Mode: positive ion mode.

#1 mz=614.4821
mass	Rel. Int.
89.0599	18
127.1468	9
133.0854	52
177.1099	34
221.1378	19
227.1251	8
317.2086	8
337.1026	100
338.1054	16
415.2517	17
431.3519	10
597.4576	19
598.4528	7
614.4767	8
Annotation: Likely formula C31H64O10 ([M+NH4]+, ion C31H68NO10+). RT = 7.3 min

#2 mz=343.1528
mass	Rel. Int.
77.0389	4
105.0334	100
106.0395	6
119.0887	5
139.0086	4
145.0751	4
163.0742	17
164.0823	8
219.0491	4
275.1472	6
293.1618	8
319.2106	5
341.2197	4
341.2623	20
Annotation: Tentatively Di(propylene glycol) dibenzoate, CC(COCC(C)OC(=O)c1ccccc1)OC(=O)c1ccccc1 or a related isomer (C20H22O5, [M+H]+). (p = 0.58). RT = 7.3 min.
Peak assignments: 163.0742 = C10H11O2+ (loss of C10H12O3) | 105.0334 = C7H5O+ | 77.0389 = C6H5+
Possible structures for C20H22O5 [M+H]+ (probability): 2-(2-benzoyloxypropoxy)propyl benzoate, CC(COC(=O)c1ccccc1)OCC(C)OC(=O)c1ccccc1: 20% | Di(propylene glycol) dibenzoate, CC(COCC(C)OC(=O)c1ccccc1)OC(=O)c1ccccc1: 16% | something else: 64%

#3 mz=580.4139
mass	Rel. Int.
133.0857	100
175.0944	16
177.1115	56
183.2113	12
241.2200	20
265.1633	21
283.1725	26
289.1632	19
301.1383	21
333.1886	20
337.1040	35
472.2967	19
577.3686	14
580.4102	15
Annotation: By mass alone: 133.0857 C6H13O3+. Commonly read as 133.0857 (polyethylene glycol unit), though other structures fit. RT = 7.3 min

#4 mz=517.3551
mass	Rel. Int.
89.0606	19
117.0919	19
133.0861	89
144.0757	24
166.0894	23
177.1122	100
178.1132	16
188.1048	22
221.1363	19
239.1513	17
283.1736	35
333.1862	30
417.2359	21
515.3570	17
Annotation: By mass alone: 144.0757 C5H10N3O2+, 133.0861 C6H13O3+. Commonly read as 133.0861 (polyethylene glycol unit), though other structures fit. RT = 7.4 min

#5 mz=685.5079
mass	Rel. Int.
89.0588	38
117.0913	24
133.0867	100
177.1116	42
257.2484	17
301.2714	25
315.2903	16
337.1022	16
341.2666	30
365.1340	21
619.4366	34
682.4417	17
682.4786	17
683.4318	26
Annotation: Likely formula C35H72O12 ([M+H]+, ion C35H73O12+). RT = 7.4 min

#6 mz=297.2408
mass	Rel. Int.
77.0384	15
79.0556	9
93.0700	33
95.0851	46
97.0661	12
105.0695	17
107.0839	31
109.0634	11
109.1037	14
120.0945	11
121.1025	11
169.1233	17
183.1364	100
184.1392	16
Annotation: Tentative composition C18H33O3+. RT = 7.5 min

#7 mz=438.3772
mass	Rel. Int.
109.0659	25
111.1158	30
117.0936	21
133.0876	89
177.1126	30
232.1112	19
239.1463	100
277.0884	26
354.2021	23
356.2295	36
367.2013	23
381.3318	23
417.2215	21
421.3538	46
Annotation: Tentative composition C23H52NO6+. Much of the strong signal is not assigned to this ion. RT = 7.5 min

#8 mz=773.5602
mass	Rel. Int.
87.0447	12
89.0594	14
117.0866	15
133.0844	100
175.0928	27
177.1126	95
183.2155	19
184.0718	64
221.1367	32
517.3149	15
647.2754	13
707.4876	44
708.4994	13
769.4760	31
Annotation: By mass alone: 89.0594 C4H9O2+. RT = 7.5 min

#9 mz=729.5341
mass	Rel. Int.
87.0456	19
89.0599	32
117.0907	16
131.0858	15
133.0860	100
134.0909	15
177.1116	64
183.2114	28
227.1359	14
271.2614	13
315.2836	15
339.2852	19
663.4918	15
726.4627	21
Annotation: Likely formula C37H76O13 ([M+H]+, ion C37H77O13+). (p = 0.75). RT = 7.5 min.
Peak assignments: 271.2614 = C17H35O2+ | 177.1116 = C8H17O4+ | 133.0860 = C6H13O3+ | 131.0858 = C10H11+ | 117.0907 = C6H13O2+ | 89.0599 = C4H9O2+
Possible structures for C37H76O13 [M+H]+ (probability): CCCCCCCCCCCCCOCCOCCOCCOCCOCCOCCOCCOCCOCCOCCOCCOCCO: 14% | CC(C)CCCCCCCCCCOCCOCCOCCOCCOCCOCCOCCOCCOCCOCCOCCOCCO: 6% | something else: 80%

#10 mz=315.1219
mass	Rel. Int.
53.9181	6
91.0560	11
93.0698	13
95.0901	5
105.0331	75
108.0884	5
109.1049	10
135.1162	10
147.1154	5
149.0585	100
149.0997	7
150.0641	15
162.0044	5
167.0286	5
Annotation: [M+H]+ of C18H18O5; best candidate, uncertain: Diethylene glycol dibenzoate, O=C(OCCOCCOC(=O)c1ccccc1)c1ccccc1. (p = 0.57). RT = 7.6 min.
Peak assignments: 149.0585 = C9H9O2+ (loss of C9H10O3) | 135.1162 = C10H15+ (loss of C8H4O5) | 105.0331 = C7H5O+ | 93.0698 = C7H9+
Possible structures for C18H18O5 [M+H]+ (probability): Diethylene glycol dibenzoate, O=C(OCCOCCOC(=O)c1ccccc1)c1ccccc1: 57% | something else: 43%

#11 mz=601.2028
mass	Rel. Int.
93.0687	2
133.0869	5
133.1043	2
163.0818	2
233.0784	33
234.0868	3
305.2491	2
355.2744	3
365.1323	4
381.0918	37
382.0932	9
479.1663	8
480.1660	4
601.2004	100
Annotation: Tentative composition C32H34NaO10+. This scan alone may not settle the call. (p = 0.79). RT = 7.6 min.
Peak assignments: 601.2004 = C32H34NaO10+ (precursor) | 381.0918 = C19H18NaO7+ | 365.1323 = C29H17+ | 233.0784 = C11H14NaO4+ | 93.0687 = C7H9+

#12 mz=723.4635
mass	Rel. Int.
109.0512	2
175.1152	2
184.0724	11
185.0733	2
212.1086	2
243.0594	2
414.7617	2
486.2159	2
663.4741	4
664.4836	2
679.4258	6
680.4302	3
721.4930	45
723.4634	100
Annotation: Tentative composition C35H72KO12+. This ion alone may not settle the call. RT = 7.6 min

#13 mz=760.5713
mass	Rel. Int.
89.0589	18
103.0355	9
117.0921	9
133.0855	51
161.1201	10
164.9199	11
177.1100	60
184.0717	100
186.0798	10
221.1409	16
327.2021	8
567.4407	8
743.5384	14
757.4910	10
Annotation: By mass alone: 89.0589 C4H9O2+. Commonly read as 89.0589 (polyethylene glycol unit), though other structures fit. RT = 7.6 min

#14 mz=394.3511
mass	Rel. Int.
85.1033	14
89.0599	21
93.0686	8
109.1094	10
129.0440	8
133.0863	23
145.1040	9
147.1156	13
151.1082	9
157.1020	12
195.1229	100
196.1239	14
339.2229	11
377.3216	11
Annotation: Tentative composition C21H48NO5+. (p = 0.58). RT = 7.6 min.
Peak assignments: 195.1229 = C8H19O5+ (loss of C13H29N) | 147.1156 = C11H15+
Possible structures for C21H44O5 [M+NH4]+ (probability): 2-[2-[2-(2-tridecoxyethoxy)ethoxy]ethoxy]ethanol, CCCCCCCCCCCCCOCCOCCOCCOCCO: 37% | 2-[2-[2-[2-(11-methyldodecoxy)ethoxy]ethoxy]ethoxy]ethanol, CC(C)CCCCCCCCCCOCCOCCOCCOCCO: 4% | something else: 59%

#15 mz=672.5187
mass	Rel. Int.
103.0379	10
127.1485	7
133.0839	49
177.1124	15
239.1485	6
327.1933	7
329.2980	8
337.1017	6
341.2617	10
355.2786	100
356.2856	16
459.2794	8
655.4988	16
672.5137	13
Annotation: By mass alone: 127.1485 C9H19+, 103.0379 C4H7O3+. RT = 7.7 min

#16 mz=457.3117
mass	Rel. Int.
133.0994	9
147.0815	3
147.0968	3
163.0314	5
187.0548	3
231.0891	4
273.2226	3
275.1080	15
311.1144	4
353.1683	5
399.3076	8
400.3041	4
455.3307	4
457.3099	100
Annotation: Tentative composition C23H46NaO7+. RT = 7.7 min

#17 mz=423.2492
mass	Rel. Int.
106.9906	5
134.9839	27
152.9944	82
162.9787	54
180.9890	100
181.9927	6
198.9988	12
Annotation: Tentatively dibutyl 2-dibutoxyphosphorylbutanedioate, CCCCOC(=O)CC(C(=O)OCCCC)P(=O)(OCCCC)OCCCC or a related isomer (C20H39O7P, [M+H]+). (p = 0.52). RT = 7.8 min.
Peak assignments: 198.9988 = C4H8O7P+ | 180.9890 = C4H6O6P+ | 162.9787 = C4H4O5P+ | 152.9944 = C3H6O5P+ | 134.9839 = C3H4O4P+
Possible structures for C20H39O7P [M+H]+ (probability): dibutyl 2-dibutoxyphosphorylbutanedioate, CCCCOC(=O)CC(C(=O)OCCCC)P(=O)(OCCCC)OCCCC: 47% | something else: 53%

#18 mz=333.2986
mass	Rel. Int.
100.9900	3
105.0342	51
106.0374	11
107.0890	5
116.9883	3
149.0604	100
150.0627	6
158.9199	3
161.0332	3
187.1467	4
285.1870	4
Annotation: Tentative composition C19H41O4+. This scan alone may not settle the call. RT = 7.8 min

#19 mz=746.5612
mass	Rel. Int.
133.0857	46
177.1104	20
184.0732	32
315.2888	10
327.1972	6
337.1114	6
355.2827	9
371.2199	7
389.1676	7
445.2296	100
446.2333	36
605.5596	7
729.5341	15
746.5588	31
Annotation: Losses from the precursor: NH3 to 729.5341. By mass alone: 133.0857 C6H13O3+. Commonly read as 133.0857 (polyethylene glycol unit), though other structures fit. RT = 7.8 min

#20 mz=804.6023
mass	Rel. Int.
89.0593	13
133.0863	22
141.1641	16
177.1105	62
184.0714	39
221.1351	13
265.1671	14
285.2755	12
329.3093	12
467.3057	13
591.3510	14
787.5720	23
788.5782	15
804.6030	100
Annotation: By mass alone: 141.1641 C10H21+, 133.0863 C6H13O3+, 89.0593 C4H9O2+. Commonly read as 133.0863 (polyethylene glycol unit), 89.0593 (polyethylene glycol unit), though other structures fit. RT = 7.9 min

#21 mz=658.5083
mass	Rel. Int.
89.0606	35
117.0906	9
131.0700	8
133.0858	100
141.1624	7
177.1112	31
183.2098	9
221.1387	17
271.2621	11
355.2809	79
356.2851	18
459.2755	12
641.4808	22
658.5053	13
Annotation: Tentatively C13-Alcohol-10-ethoxylate, CCCCCCCCCCCCCOCCOCCOCCOCCOCCOCCOCCOCCOCCOCCO or a related isomer (C33H68O11, [M+NH4]+). (p = 0.51). RT = 7.9 min.
Peak assignments: 658.5053 = C33H72NO11+ (precursor) | 641.4808 = C33H69O11+ (loss of NH3) | 271.2621 = C17H35O2+ | 221.1387 = C10H21O5+ | 183.2098 = C13H27+ | 177.1112 = C8H17O4+ | 141.1624 = C10H21+ | 133.0858 = C6H13O3+ | 131.0700 = C6H11O3+ | 117.0906 = C6H13O2+
Possible structures for C33H68O11 [M+NH4]+ (probability): C13-Alcohol-10-ethoxylate, CCCCCCCCCCCCCOCCOCCOCCOCCOCCOCCOCCOCCOCCOCCO: 40% | CC(C)CCCCCCCCCCOCCOCCOCCOCCOCCOCCOCCOCCOCCOCCO: 7% | something else: 53%

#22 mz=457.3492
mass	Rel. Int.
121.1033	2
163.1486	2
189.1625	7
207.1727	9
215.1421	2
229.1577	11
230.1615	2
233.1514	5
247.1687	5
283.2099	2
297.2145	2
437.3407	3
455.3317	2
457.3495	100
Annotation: Unassigned. RT = 8.0 min

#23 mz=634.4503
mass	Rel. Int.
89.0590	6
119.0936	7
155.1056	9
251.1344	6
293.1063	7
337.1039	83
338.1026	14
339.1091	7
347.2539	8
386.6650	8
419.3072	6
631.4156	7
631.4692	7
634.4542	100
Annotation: By mass alone: 89.0590 C4H9O2+. RT = 8.0 min

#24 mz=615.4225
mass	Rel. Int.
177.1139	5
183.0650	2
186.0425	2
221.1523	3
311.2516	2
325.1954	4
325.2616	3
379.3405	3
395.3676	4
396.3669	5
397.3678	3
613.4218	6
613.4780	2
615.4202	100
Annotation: Tentative composition C35H60NaO7+. This scan alone may not settle the call. RT = 8.1 min

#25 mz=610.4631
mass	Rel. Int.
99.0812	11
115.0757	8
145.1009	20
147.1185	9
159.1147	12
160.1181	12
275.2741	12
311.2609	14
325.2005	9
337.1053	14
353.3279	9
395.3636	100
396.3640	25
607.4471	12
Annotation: Composition C35H64NO7+; not identified further. This scan alone may not settle the call. RT = 8.1 min

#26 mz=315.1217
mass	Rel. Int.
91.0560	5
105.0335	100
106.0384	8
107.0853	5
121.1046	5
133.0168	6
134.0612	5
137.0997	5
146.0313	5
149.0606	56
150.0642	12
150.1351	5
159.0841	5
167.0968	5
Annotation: [M+H]+ of C18H18O5; probably Diethylene glycol dibenzoate, O=C(OCCOCCOC(=O)c1ccccc1)c1ccccc1 or a near isomer. (p = 0.81). RT = 8.1 min.
Peak assignments: 107.0853 = C8H11+ | 105.0335 = C7H5O+
Possible structures for C18H18O5 [M+H]+ (probability): Diethylene glycol dibenzoate, O=C(OCCOCCOC(=O)c1ccccc1)c1ccccc1: 35% | something else: 65%

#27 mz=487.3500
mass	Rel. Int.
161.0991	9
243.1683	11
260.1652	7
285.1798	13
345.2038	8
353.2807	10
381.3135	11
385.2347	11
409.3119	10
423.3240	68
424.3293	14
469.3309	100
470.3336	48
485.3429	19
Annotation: No annotation. RT = 8.1 min

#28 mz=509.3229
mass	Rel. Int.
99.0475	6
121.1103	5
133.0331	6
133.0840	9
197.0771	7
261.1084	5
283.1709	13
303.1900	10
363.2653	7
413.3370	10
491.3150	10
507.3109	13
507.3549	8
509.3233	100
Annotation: Tentative composition C30H46NaO5+. RT = 8.2 min

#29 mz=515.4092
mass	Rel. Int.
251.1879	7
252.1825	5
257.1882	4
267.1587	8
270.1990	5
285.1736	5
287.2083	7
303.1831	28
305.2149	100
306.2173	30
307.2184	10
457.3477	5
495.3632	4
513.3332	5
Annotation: Tentative composition C33H55O4+. This scan alone may not settle the call. Much of the strong signal is not assigned to this ion. RT = 8.2 min

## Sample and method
Sample origin: Homo sapiens
Instrument: maXis
Study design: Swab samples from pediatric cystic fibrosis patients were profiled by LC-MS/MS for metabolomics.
Sample: method: maXis LC-MS/MS; clinical group: pediatric cystic fibrosis
Title: Pediatric CF samples
Tags: Cystic fibrosis, pediatric
